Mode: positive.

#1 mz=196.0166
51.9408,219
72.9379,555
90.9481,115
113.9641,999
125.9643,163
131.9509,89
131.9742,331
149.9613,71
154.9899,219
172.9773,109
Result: Likely inorganic or metal-containing ion. Estimated probability 0.80. It comes off at 12.9 min.

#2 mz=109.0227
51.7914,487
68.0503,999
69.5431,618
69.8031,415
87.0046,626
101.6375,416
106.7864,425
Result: Likely inorganic or metal-containing ion. This scan alone may not settle the call. Estimated probability 0.78. It comes off at 13.0 min.

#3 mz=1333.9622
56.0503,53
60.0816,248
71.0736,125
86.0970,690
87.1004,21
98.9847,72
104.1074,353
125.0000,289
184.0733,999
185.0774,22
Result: Low-mass fragments fit 104.1074 C5H14NO+, 86.0970 C5H12N+, 60.0816 C3H10N+, 56.0503 C3H6N+. No formula scored well. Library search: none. It comes off at 12.9 min.

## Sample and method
Species: Mus musculus domesticus
Mass spectrometer: Q Exactive
Material: serum
Data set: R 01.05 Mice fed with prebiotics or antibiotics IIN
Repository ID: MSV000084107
